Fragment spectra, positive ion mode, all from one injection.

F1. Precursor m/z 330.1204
(89.0381 13) = C7H5+
(117.0338 21) = C8H5O+
(135.0450 46) = C8H7O2+ (loss of C6H13NO6)
(136.0455 4)
(145.0297 23) = C9H5O2+ (loss of C5H15NO6)
(163.0399 100) = C9H7O3+ (loss of C5H13NO5)
(164.0418 5)
(181.0574 2)
Which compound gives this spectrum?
[M+NH4]+ of C14H16O8; a weak lead is CC(O)(C(=O)O)C(O)COC(=O)C=Cc1ccc(O)c(O)c1 or something close to it. (p = 0.58). RT = 1.9 min.
Candidates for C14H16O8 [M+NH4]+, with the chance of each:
- 0.31 CC(O)(C(=O)O)C(O)COC(=O)C=Cc1ccc(O)c(O)c1
- 0.69 something else

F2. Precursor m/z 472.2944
(98.0602 10) = C5H8NO+
(107.0848 16) = C8H11+
(126.0557 9) = C6H8NO2+
(187.1475 9) = C14H19+
(348.2195 12)
(349.2267 14)
(362.2292 11)
(364.2471 33) = C21H34NO4+ (loss of C3H8O4)
(366.2298 48) = C20H32NO5+ (loss of C4H10O3)
(367.2344 22)
(382.2621 95) = C21H36NO5+ (loss of C3H6O3)
(383.2628 34)
(440.2652 33) = C23H38NO7+ (loss of CH4O)
(472.2913 100) = precursor
Best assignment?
C24H42NO8+; most likely C24H41NO8 as [M+H]+. No structure assigned. (p = 0.71). RT = 2.4 min

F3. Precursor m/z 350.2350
(82.0282 35)
(96.0452 59)
(105.0707 57) = C8H9+
(110.0620 28)
(119.0882 30)
(121.1025 100) = C9H13+
(124.0769 33)
(131.0890 28)
(138.0934 72)
(171.1182 37) = C13H15+ (loss of C7H17NO4)
(178.1221 38) = C11H16NO+ (loss of C9H16O3)
(284.2044 60)
(286.2172 79) = C19H28NO+ (loss of CH2O2 + H2O)
(296.2006 28) = C20H26NO+ (loss of 3 H2O)
Which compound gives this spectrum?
Tentative composition C20H32NO4+. (p = 0.81). RT = 2.6 min

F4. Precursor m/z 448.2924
(91.0554 43) = C7H7+
(95.0871 40) = C7H11+
(121.1024 31) = C9H13+
(131.0840 33) = C10H11+
(135.1185 31) = C10H15+
(145.0988 52)
(161.0957 37) = C11H13O+
(171.1118 38)
(173.1352 47)
(185.1307 31) = C14H17+
(211.1427 32)
(289.1800 100)
(313.1815 44)
(331.1922 79) = C20H27O4+ (loss of C2H15NO4)
What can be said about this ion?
The ion is C22H42NO8+. (p = 0.98). RT = 2.7 min

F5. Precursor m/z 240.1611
(91.0549 43) = C7H7+ (loss of C6H15NO3)
(93.0713 17) = C7H9+ (loss of C6H13NO3)
(95.0492 25) = C6H7O+ (loss of C7H15NO2)
(105.0485 20)
(117.0698 19) = C9H9+ (loss of C4H13NO3)
(119.0868 72) = C9H11+ (loss of C4H11NO3)
(129.0691 29) = C10H9+ (loss of C3H13NO3)
(131.0864 31) = C10H11+ (loss of C3H11NO3)
(147.0816 100) = C10H11O+ (loss of C3H11NO2)
(149.0643 12)
(158.0749 18)
(159.1175 52) = C12H15+ (loss of CH7NO3)
(187.1135 21) = C13H15O+ (loss of 2 H2O + NH3)
(206.1247 15)
Best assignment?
Tentative composition C13H22NO3+. (p = 0.78). RT = 2.8 min

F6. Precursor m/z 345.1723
(91.0541 10) = C7H7+
(93.0703 11) = C7H9+
(95.0517 3)
(103.0546 54) = C8H7+
(105.0458 10)
(121.0657 59) = C8H9O+
(123.0473 4)
(131.0501 100) = C9H7O+
(132.0543 5)
(148.0765 5)
(189.0929 18) = C12H13O2+ (loss of C8H12O3)
(268.1330 51)
(309.1500 4)
(327.1615 4) = C20H23O4+ (loss of H2O)
What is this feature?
Tentative composition C20H25O5+. (p = 0.64). RT = 2.8 min

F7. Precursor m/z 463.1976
(119.0866 23) = C9H11+
(154.0636 34) = C11H8N+
(161.0641 33)
(176.0840 100)
(181.0854 29) = C10H13O3+
(195.1023 24) = C11H15O3+
(207.1065 47) = C6H15N4O4+
(247.0927 21)
(347.1554 30)
(369.1174 19) = C18H17N4O5+ (loss of C7H10)
(387.1784 20)
(396.1483 20)
(412.1583 20)
(415.1749 33) = C24H23N4O3+ (loss of CH4O2)
What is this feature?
Tentative composition C25H27N4O5+. A better scan would help confirm this. (p = 0.69). RT = 3.0 min

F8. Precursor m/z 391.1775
(78.0445 4)
(120.0585 4)
(123.0488 10)
(135.0798 10) = C9H11O+
(137.0610 100) = C8H9O2+
(164.0468 6)
(167.0677 11)
(179.0732 55)
(195.1031 6) = C11H15O3+ (loss of C10H12O4)
(205.0184 3)
(222.0569 4)
(274.1346 5)
(369.0956 3)
(388.1187 4)
Which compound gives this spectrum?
Tentative composition C21H27O7+. (p = 0.54). RT = 3.1 min

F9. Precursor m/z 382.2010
(95.0685 8)
(149.0457 5)
(152.0278 4)
(164.0340 7) = C8H6NO3+
(277.2337 9)
(350.1742 13) = C22H24NO3+ (loss of CH4O)
(355.1945 5) = C22H27O4+ (loss of HCN)
(365.2808 5)
(382.1990 100) = precursor
Annotation?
Tentative composition C23H28NO4+. Another ion of the same compound would help confirm this. (p = 0.64). RT = 3.3 min

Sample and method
MS platform: Maxis II HD Bruker q-TOF
Preparation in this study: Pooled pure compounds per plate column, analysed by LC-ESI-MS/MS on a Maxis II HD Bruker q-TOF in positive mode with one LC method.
Sample: material: 4-[(E)-3-(3,4-dihydroxyphenyl)prop-2-enoyl]oxy-2,3-dihydroxy-2-methylbutanoic acid; run type: standard
Title: NIH NGC Natural Products 2406 Standards analyzed by untargeted LC-MS/MS in positive ionization mode - part 1
MassIVE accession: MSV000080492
